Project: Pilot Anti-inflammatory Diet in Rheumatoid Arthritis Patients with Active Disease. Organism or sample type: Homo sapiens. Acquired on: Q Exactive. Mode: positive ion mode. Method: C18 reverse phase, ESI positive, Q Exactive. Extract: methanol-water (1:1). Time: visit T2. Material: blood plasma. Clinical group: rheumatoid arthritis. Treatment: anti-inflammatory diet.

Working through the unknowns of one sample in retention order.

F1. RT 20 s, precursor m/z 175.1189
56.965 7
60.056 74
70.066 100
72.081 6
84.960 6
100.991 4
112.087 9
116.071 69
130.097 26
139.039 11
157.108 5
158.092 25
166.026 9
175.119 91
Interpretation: [M+H]+ of C6H14N4O2; best candidate, uncertain: Arginine, NC(N)=NCCCC(N)C(=O)O. Class: Carboxylic acids and derivatives. Confidence 0.69.
Structure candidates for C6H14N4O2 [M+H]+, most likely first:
  Arginine, NC(N)=NCCCC(N)C(=O)O: 0.69
  other: 0.31
Peak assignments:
  m/z 70.066 C4H8N+ loss of C2H7N3O2
  m/z 72.081 C4H10N+ loss of C2H5N3O2
  m/z 112.087 C5H10N3+ loss of CH5NO2
  m/z 116.071 C5H10NO2+ loss of CH5N3
  m/z 130.097 C5H12N3O+ loss of CH3NO
  m/z 157.108 C6H13N4O+ loss of H2O
  m/z 158.092 C6H12N3O2+ loss of NH3
  m/z 175.119 C6H15N4O2+ (precursor)

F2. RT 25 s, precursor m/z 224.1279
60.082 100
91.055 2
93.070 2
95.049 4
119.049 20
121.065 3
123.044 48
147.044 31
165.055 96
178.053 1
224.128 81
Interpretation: Likely tyrosine betaine, C[N+](C)(C)C(Cc1ccc(O)cc1)C(=O)O (C12H18NO3, [M]+). Class: Carboxylic acids and derivatives. Confidence 0.75.
Structure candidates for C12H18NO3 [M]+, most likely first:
  tyrosine betaine, C[N+](C)(C)C(Cc1ccc(O)cc1)C(=O)O: 0.75
  other: 0.25
Peak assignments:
  m/z 60.082 C3H10N+ protonated trimethylamine
  m/z 119.049 C8H7O+ loss of C4H11NO2
  m/z 123.044 C7H7O2+ loss of C5H11NO
  m/z 147.044 C9H7O2+ loss of C3H11NO
  m/z 165.055 C9H9O3+ (piece *C(Cc1ccc(O)cc1)C(=O)O)
  m/z 224.128 C12H18NO3+ (precursor)

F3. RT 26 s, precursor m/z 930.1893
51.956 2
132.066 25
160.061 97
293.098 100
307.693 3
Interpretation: Fragments with one fitting formula: 160.061 C6H10NO4+, 132.066 C5H10NO3+.

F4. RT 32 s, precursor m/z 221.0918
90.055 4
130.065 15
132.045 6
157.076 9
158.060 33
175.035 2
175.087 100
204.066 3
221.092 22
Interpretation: [M+H]+ of C11H12N2O3; best candidate, uncertain: Oxindolylalanine, NC(CC1C(=O)Nc2ccccc21)C(=O)O. Class: Indoles and derivatives. Confidence 0.64.
Structure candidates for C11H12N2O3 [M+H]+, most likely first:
  Oxindolylalanine, NC(CC1C(=O)Nc2ccccc21)C(=O)O: 0.64
  O=C(O)C1CC2c3ccccc3NOC2N1: 0.04
  2-(3-amino-2-oxo-3,4-dihydro-1H-quinolin-4-yl)acetic acid, NC1C(=O)Nc2ccccc2C1CC(=O)O: 0.04
  O=C(O)C1CC2(O)c3ccccc3NC2N1: 0.03
  other: 0.25
Peak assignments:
  m/z 130.065 C9H8N+ loss of C2H5NO3
  m/z 132.045 C8H6NO+ loss of C3H7NO2
  m/z 157.076 C10H9N2+ loss of CH2O2 + H2O
  m/z 158.060 C10H8NO+ loss of CH5NO2
  m/z 175.087 C10H11N2O+ loss of CH2O2
  m/z 221.092 C11H13N2O3+ (precursor)

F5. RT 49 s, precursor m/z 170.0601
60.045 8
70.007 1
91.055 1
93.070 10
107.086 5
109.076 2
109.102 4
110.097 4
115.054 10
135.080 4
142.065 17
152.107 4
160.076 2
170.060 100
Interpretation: Likely formula C11H7NO ([M+H]+, ion C11H8NO+).

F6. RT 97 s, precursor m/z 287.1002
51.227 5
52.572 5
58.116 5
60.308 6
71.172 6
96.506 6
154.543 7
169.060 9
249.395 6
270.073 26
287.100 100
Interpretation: Ion formula C13H16N2NaO4+; adduct and structure open. A better scan would help confirm this.

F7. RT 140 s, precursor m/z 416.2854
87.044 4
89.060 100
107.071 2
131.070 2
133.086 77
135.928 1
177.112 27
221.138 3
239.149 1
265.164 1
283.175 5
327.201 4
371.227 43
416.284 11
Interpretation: Likely formula C18H38O9 ([M+NH4]+, ion C18H42NO9+). Class: Organooxygen compounds. Confidence 0.84.
Structure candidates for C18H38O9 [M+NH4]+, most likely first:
  3,6,9,12,15,18,21,24-octaoxahexacosan-1-ol, CCOCCOCCOCCOCCOCCOCCOCCOCCO: 0.41
  other: 0.59
Peak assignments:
  m/z 89.060 C4H9O2+
  m/z 133.086 C6H13O3+
  m/z 177.112 C8H17O4+
  m/z 283.175 C12H27O7+ loss of C6H15NO2
  m/z 327.201 C14H31O8+ loss of C4H11NO
  m/z 371.227 C16H35O9+ loss of C2H7N
  m/z 416.284 C18H42NO9+ (precursor)

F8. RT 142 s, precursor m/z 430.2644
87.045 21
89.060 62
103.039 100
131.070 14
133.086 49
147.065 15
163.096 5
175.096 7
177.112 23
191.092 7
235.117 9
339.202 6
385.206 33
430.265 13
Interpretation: [M+NH4]+ of C18H36O10; best candidate, uncertain: CCOC(=O)COCCOCCOCCOCCOCCOCCOCCO. Class: Carboxylic acids and derivatives. Confidence 0.69.
Structure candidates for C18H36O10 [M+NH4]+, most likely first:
  CCOC(=O)COCCOCCOCCOCCOCCOCCOCCO: 0.69
  COC(=O)CCOCCOCCOCCOCCOCCOCCOCCO: 0.05
  other: 0.26
Peak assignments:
  m/z 87.045 C4H7O2+
  m/z 89.060 C4H9O2+
  m/z 103.039 C4H7O3+
  m/z 131.070 C6H11O3+
  m/z 133.086 C6H13O3+
  m/z 147.065 C6H11O4+
  m/z 163.096 C7H15O4+
  m/z 175.096 C8H15O4+
  m/z 177.112 C8H17O4+
  m/z 191.092 C8H15O5+
  m/z 235.117 C10H19O6+ loss of C8H21NO4
  m/z 339.202 C15H31O8+ loss of C3H9NO2
  m/z 430.265 C18H40NO10+ (precursor)

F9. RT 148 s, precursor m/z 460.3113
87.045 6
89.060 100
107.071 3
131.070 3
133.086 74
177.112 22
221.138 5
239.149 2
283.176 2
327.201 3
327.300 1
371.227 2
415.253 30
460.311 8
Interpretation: [M+NH4]+ of C20H42O10; best candidate, uncertain: PEG-10EO, CCOCCOCCOCCOCCOCCOCCOCCOCCOCCO. Class: Organooxygen compounds. Confidence 0.55.
Structure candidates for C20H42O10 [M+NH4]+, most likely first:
  PEG-10EO, CCOCCOCCOCCOCCOCCOCCOCCOCCOCCO: 0.55
  other: 0.45
Peak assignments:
  m/z 87.045 C4H7O2+
  m/z 89.060 C4H9O2+
  m/z 133.086 C6H13O3+
  m/z 177.112 C8H17O4+
  m/z 221.138 C10H21O5+
  m/z 415.253 C18H39O10+ loss of C2H7N
  m/z 460.311 C20H46NO10+ (precursor)

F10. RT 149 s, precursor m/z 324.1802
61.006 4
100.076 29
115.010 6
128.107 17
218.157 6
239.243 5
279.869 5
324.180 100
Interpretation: Likely formula C17H25NO5 ([M+H]+, ion C17H26NO5+). A better scan would help confirm this. Confidence 0.86.
Peak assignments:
  m/z 100.076 C5H10NO+
  m/z 128.107 C7H14NO+ loss of C10H12O4
  m/z 324.180 C17H26NO5+ (precursor)

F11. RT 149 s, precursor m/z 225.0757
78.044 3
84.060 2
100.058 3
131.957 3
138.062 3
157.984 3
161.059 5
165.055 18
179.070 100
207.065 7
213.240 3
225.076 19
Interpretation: Likely formula C11H12O5 ([M+H]+, ion C11H13O5+). Confidence 0.89.
Peak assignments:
  m/z 161.059 C10H9O2+ loss of CH2O2 + H2O
  m/z 165.055 C9H9O3+ loss of C2H4O2
  m/z 179.070 C10H11O3+ loss of CH2O2
  m/z 207.065 C11H11O4+ loss of H2O
  m/z 225.076 C11H13O5+ (precursor)

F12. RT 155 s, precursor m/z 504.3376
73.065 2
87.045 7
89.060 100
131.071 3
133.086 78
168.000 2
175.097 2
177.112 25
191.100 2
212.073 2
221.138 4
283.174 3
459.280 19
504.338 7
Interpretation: [M+NH4]+ of C22H46O11; best candidate, uncertain: CCOCCOCCOCCOCCOCCOCCOCCOCCOCCOCCO. Class: Organooxygen compounds. Confidence 0.64.
Structure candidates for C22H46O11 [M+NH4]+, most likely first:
  CCOCCOCCOCCOCCOCCOCCOCCOCCOCCOCCO: 0.64
  OCCOCCOCCOCCOCCCCOCCOCCOCCOCCOCCO: 0.03
  other: 0.33
Peak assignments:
  m/z 87.045 C4H7O2+
  m/z 89.060 C4H9O2+
  m/z 133.086 C6H13O3+
  m/z 177.112 C8H17O4+
  m/z 221.138 C10H21O5+
  m/z 459.280 C20H43O11+ loss of C2H7N
  m/z 504.338 C22H50NO11+ (precursor)

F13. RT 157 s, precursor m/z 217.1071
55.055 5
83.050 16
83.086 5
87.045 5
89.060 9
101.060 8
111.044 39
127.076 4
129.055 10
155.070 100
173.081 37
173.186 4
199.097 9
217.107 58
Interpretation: [M+H]+ of C10H16O5; best candidate, uncertain: Lactone G (AA-DEG), O=C1CCCCC(=O)OCCOCCO1. Confidence 0.62.
Structure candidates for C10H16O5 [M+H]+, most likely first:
  Lactone G (AA-DEG), O=C1CCCCC(=O)OCCOCCO1: 0.62
  other: 0.38
Peak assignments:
  m/z 55.055 C4H7+ loss of C6H10O5
  m/z 83.050 C5H7O+ loss of C5H10O4
  m/z 83.086 C6H11+ loss of C4H6O5
  m/z 87.045 C4H7O2+ loss of C6H10O3
  m/z 89.060 C4H9O2+ loss of C6H8O3
  m/z 101.060 C5H9O2+ loss of C5H8O3
  m/z 111.044 C6H7O2+ loss of C4H10O3
  m/z 127.076 C7H11O2+ loss of C3H6O3
  m/z 129.055 C6H9O3+ loss of C4H8O2
  m/z 155.070 C8H11O3+ loss of C2H6O2
  m/z 173.081 C8H13O4+ loss of C2H4O
  m/z 199.097 C10H15O4+ loss of H2O
  m/z 217.107 C10H17O5+ (precursor)

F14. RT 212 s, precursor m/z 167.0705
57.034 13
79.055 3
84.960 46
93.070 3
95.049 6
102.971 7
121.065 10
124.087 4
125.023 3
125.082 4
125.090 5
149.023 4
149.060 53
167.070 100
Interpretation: Likely formula C9H10O3 ([M+H]+, ion C9H11O3+). Confidence 0.77.
Structure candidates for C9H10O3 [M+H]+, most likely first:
  3-(4-hydroxyphenyl)propionic acid, O=C(O)CCc1ccc(O)cc1: 0.07
  1-(2,5-dihydroxyphenyl)propan-1-one, CCC(=O)c1cc(O)ccc1O: 0.05
  1-(2,4-dihydroxyphenyl)propan-1-one, CCC(=O)c1ccc(O)cc1O: 0.04
  1-(2,3-dihydroxyphenyl)propan-1-one, CCC(=O)c1cccc(O)c1O: 0.03
  other: 0.81
Peak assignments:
  m/z 57.034 C3H5O+ loss of C6H6O2
  m/z 79.055 C6H7+ loss of C3H4O3
  m/z 93.070 C7H9+ loss of C2H2O3
  m/z 95.049 C6H7O+ loss of C3H4O2
  m/z 121.065 C8H9O+ loss of CH2O2
  m/z 125.023 C6H5O3+ loss of C3H6
  m/z 149.060 C9H9O2+ loss of H2O
  m/z 167.070 C9H11O3+ (precursor)

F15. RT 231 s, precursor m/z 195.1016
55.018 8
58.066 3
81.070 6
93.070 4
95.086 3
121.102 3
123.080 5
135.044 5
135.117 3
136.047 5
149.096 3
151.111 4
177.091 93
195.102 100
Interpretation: Likely formula C11H14O3 ([M+H]+, ion C11H15O3+). Confidence 0.86.
Structure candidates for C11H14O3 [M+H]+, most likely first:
  CCCc1cc(C)c(C=CC(=O)O)o1 (in silico): 0.09
  Auxofuran, CCCc1coc2c1C(O)CCC2=O: 0.07
  other: 0.84
Peak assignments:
  m/z 55.018 C3H3O+ loss of C8H12O2
  m/z 81.070 C6H9+ loss of C5H6O3
  m/z 93.070 C7H9+ loss of C4H6O3
  m/z 123.080 C8H11O+ loss of C3H4O2
  m/z 135.044 C8H7O2+ loss of C3H8O
  m/z 151.111 C10H15O+ loss of CO2
  m/z 177.091 C11H13O2+ loss of H2O
  m/z 195.102 C11H15O3+ (precursor)

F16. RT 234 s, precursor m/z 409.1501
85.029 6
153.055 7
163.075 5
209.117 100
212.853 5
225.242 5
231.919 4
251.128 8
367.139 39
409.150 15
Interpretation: Losses from the precursor: C2H2O to 367.139. Candidate ion formulas, none certain: C20H25O9+ 0.72. Under C20H25O9+: assigned ions: 367.139 C18H23O8+, 251.128 C14H19O4+, 209.117 C12H17O3+, 163.075 C10H11O2+, 153.055 C8H9O3+, 85.029 C4H5O2+.

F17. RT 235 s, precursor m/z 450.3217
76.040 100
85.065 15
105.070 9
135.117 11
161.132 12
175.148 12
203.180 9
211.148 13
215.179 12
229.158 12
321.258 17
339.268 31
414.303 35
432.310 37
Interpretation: [M+H]+ of C26H43NO5; probably Glycoursodeoxycholic acid, CC(CCC(=O)NCC(=O)O)C1CCC2C3C(O)CC4CC(O)CCC4(C)C3CCC12C or a near isomer. Class: Steroids and steroid derivatives. Confidence 0.89.
Peak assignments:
  m/z 76.040 C2H6NO2+
  m/z 85.065 C5H9O+
  m/z 105.070 C8H9+
  m/z 135.117 C10H15+
  m/z 161.132 C12H17+
  m/z 175.148 C13H19+
  m/z 203.180 C15H23+
  m/z 211.148 C16H19+
  m/z 215.179 C16H23+
  m/z 229.158 C16H21O+
  m/z 321.258 C24H33+ loss of C2H11NO5
  m/z 339.268 C24H35O+ loss of C2H9NO4
  m/z 432.310 C26H42NO4+ loss of H2O

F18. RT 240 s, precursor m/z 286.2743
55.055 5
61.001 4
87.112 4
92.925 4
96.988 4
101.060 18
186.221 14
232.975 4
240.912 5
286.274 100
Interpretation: Ion formula C17H36NO2+; adduct and structure open. A better scan would help confirm this. Confidence 0.95.
Peak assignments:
  m/z 55.055 C4H7+
  m/z 101.060 C5H9O2+ loss of C12H27N
  m/z 186.221 C12H28N+ loss of C5H8O2
  m/z 286.274 C17H36NO2+ (precursor)

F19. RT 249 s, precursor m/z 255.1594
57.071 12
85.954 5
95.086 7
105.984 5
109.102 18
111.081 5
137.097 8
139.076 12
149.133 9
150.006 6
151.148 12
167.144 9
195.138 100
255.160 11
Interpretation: Likely formula C14H22O4 ([M+H]+, ion C14H23O4+). Confidence 0.89.
Peak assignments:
  m/z 57.071 C4H9+ loss of C10H14O4
  m/z 95.086 C7H11+ loss of C7H12O4
  m/z 109.102 C8H13+ loss of C6H10O4
  m/z 111.081 C7H11O+ loss of C7H12O3
  m/z 137.097 C9H13O+ loss of C5H10O3
  m/z 139.076 C8H11O2+ loss of C6H12O2
  m/z 149.133 C11H17+ loss of C3H6O4
  m/z 151.148 C11H19+ loss of C3H4O4
  m/z 167.144 C11H19O+ loss of C3H4O3
  m/z 195.138 C12H19O2+ loss of C2H4O2
  m/z 255.160 C14H23O4+ (precursor)

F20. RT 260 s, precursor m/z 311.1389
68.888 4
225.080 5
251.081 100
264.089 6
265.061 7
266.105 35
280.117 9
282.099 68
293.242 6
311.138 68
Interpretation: [M+H]+ of C18H18N2O3; best candidate, uncertain: 1-(ethylamino)-4-(2-hydroxyethylamino)anthracene-9,10-dione, CCNc1ccc(NCCO)c2c1C(=O)c1ccccc1C2=O. Class: Anthracenes. Confidence 0.67.
Structure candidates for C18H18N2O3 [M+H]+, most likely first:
  1-(ethylamino)-4-(2-hydroxyethylamino)anthracene-9,10-dione, CCNc1ccc(NCCO)c2c1C(=O)c1ccccc1C2=O: 0.67
  other: 0.33
Peak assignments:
  m/z 251.081 C15H11N2O2+ loss of C3H8O
  m/z 266.105 C16H14N2O2+•
  m/z 282.099 C16H14N2O3+•
  m/z 311.138 C18H19N2O3+ (precursor)

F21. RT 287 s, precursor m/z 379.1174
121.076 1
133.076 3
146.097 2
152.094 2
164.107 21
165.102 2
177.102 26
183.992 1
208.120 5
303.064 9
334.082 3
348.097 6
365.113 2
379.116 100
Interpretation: Likely Cc1cc(N(CCO)CCO)ccc1N=Nc1ccc([N+](=O)[O-])cc1Cl (C17H19ClN4O4, [M+H]+). Class: Benzene and substituted derivatives. Confidence 0.79.
Structure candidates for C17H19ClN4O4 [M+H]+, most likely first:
  Cc1cc(N(CCO)CCO)ccc1N=Nc1ccc([N+](=O)[O-])cc1Cl: 0.79
  Cc1cc(N(CCO)CCO)ccc1N=Nc1ccc(Cl)cc1[N+](=O)[O-]: 0.04
  other: 0.17
Peak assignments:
  m/z 121.076 C7H9N2+
  m/z 133.076 C8H9N2+
  m/z 146.097 C10H12N+
  m/z 164.107 C10H14NO+
  m/z 165.102 C9H13N2O+
  m/z 177.102 C10H13N2O+
  m/z 183.992 C6H3ClN3O2+ (piece *N=Nc1ccc([N+](=O)[O-])cc1Cl)
  m/z 208.120 C11H16N2O2+•
  m/z 303.064 C14H12ClN4O2+ loss of C3H8O2
  m/z 334.082 C15H15ClN4O3+•
  m/z 379.116 C17H20ClN4O4+ (precursor)

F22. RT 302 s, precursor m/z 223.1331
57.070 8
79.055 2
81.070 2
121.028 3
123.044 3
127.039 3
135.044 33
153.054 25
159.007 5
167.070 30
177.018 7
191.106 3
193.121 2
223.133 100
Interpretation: Likely formula C13H18O3 ([M+H]+, ion C13H19O3+). Confidence 0.81.
Peak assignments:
  m/z 57.070 C4H9+ loss of C9H10O3
  m/z 79.055 C6H7+ loss of C7H12O3
  m/z 81.070 C6H9+ loss of C7H10O3
  m/z 121.028 C7H5O2+ loss of C6H14O
  m/z 123.044 C7H7O2+ loss of C6H12O
  m/z 127.039 C6H7O3+ loss of C7H12
  m/z 135.044 C8H7O2+ loss of C5H12O
  m/z 153.054 C8H9O3+ loss of C5H10
  m/z 167.070 C9H11O3+ loss of C4H8
  m/z 191.106 C12H15O2+ loss of CH4O
  m/z 223.133 C13H19O3+ (precursor)

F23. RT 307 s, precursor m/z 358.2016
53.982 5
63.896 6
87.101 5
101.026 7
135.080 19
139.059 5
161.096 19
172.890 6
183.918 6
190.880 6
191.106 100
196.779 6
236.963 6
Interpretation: Ion formula probably C21H28NO4+. This ion alone may not settle the call. Confidence 0.80.
Peak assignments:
  m/z 135.080 C9H11O+
  m/z 161.096 C11H13O+ loss of C10H15NO3
  m/z 191.106 C12H15O2+ loss of C9H13NO2

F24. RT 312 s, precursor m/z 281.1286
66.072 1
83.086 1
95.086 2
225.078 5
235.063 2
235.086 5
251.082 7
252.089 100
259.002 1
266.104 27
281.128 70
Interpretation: [M+H]+ of C17H16N2O2; best candidate, uncertain: 1-(ethylamino)-4-(methylamino)anthracene-9,10-dione, CCNc1ccc(NC)c2c1C(=O)c1ccccc1C2=O. Class: Anthracenes. Confidence 0.67.
Structure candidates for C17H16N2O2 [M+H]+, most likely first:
  1-(ethylamino)-4-(methylamino)anthracene-9,10-dione, CCNc1ccc(NC)c2c1C(=O)c1ccccc1C2=O: 0.67
  1-amino-4-(ethylamino)-2-methylanthracene-9,10-dione, CCNc1cc(C)c(N)c2c1C(=O)c1ccccc1C2=O: 0.04
  other: 0.29
Peak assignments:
  m/z 235.086 C15H11N2O+ loss of C2H6O
  m/z 251.082 C15H11N2O2+ loss of C2H6
  m/z 252.089 C15H12N2O2+•
  m/z 266.104 C16H14N2O2+•
  m/z 281.128 C17H17N2O2+ (precursor)

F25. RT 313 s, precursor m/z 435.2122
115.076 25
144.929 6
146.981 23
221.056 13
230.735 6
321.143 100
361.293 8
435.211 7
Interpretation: Likely formula C18H37O8P ([M+Na]+, ion C18H37NaO8P+).

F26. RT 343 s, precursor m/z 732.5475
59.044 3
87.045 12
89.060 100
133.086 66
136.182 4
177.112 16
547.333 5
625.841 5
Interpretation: Tentatively CCCCCCCCCCCCOCCOCCOCCOCCOCCOCCOCCOCCOCCOCCOCCOCCO or a related isomer (C36H74O13, [M+NH4]+). Class: Organooxygen compounds. Confidence 0.59.
Structure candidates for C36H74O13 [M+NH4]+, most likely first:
  CCCCCCCCCCCCOCCOCCOCCOCCOCCOCCOCCOCCOCCOCCOCCOCCO: 0.59
  CCCCCCCCCCCCC(O)COCCOCCOCCOCCOCCOCCOCCOCCOCCOCCOCCO: 0.03
  other: 0.38
Peak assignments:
  m/z 87.045 C4H7O2+
  m/z 89.060 C4H9O2+
  m/z 133.086 C6H13O3+
  m/z 177.112 C8H17O4+
  m/z 547.333 C24H51O13+ loss of C12H27N

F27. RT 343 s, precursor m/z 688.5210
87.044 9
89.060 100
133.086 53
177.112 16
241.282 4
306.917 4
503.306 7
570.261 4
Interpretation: Likely formula C34H70O12 ([M+NH4]+, ion C34H74NO12+). Class: Organooxygen compounds. Confidence 0.88.
Structure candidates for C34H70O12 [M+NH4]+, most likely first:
  CCCCCCCCCCCCOCCOCCOCCOCCOCCOCCOCCOCCOCCOCCOCCO: 0.36
  CCCCCCCCCCC(C)OCCOCCOCCOCCOCCOCCOCCOCCOCCOCCOCCO (in silico): 0.04
  other: 0.60
Peak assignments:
  m/z 87.044 C4H7O2+
  m/z 89.060 C4H9O2+
  m/z 133.086 C6H13O3+
  m/z 177.112 C8H17O4+
  m/z 503.306 C22H47O12+ loss of C12H27N

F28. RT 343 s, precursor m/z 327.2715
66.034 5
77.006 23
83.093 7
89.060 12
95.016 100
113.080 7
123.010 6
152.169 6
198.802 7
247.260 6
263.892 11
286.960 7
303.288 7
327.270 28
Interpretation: Fragments with one fitting formula: 89.060 C4H9O2+, 66.034 C4H4N+.

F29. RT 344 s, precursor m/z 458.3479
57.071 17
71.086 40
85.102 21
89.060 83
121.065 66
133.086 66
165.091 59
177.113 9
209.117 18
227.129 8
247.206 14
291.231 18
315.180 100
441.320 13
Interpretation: Tentatively CCCCCCCCCc1ccc(OCCOCCOCCOCCOCCO)cc1 or a related isomer (C25H44O6, [M+NH4]+). Class: Benzene and substituted derivatives. Confidence 0.51.
Structure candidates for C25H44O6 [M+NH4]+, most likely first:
  CCCCCCC(C)(C)c1ccc(OCCOCCOCCOCCOCCO)cc1: 0.28
  CCCCCCCCCc1ccc(OCCOCCOCCOCCOCCO)cc1: 0.14
  other: 0.58
Peak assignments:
  m/z 57.071 C4H9+
  m/z 71.086 C5H11+
  m/z 85.102 C6H13+
  m/z 121.065 C8H9O+
  m/z 165.091 C10H13O2+
  m/z 209.117 C12H17O3+
  m/z 227.129 C12H19O4+
  m/z 247.206 C17H27O+
  m/z 315.180 C16H27O6+ loss of C9H21N
  m/z 441.320 C25H45O6+ loss of NH3
